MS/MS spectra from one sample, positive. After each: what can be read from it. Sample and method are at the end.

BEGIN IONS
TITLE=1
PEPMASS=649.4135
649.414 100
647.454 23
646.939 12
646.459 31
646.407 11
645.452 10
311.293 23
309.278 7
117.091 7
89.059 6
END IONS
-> Small ions: 89.059 C4H9O2+. Commonly read as 89.059 (polyethylene glycol unit), though other structures fit. No confident formula. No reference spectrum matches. Retention 459 s.

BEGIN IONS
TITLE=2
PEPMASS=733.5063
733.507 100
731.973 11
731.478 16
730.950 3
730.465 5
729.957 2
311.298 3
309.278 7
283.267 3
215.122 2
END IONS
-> No confident formula. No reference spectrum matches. Retention 459 s.

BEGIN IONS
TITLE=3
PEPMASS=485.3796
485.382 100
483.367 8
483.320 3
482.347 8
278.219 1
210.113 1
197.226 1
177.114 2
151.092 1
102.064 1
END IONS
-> Tentative composition C26H54NaO6+. This scan alone may not settle the call. Retention 459 s.

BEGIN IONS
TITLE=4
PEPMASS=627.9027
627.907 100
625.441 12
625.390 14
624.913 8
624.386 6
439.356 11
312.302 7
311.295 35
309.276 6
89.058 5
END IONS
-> No confident formula. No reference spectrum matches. Retention 460 s.

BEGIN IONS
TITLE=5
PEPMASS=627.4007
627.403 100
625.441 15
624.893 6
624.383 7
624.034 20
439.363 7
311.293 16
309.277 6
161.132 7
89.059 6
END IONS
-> Small ions: 161.132 C12H17+, 89.059 C4H9O2+. Commonly read as 89.059 (polyethylene glycol unit), though other structures fit. No confident formula. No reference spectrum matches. Retention 461 s.

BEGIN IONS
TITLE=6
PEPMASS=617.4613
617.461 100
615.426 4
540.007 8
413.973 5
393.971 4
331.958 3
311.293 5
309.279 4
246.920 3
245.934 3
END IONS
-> Tentative composition C32H66NaO9+. Another ion of the same compound would help confirm this. Retention 462 s.

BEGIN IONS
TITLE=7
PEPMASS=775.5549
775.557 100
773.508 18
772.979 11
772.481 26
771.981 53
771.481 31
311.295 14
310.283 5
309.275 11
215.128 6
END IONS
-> No confident formula. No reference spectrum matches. Retention 465 s.

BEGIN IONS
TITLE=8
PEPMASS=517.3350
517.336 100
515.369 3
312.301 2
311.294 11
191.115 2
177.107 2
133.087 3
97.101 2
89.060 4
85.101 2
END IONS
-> Tentative composition C27H49O9+. This scan alone may not settle the call. Retention 465 s.
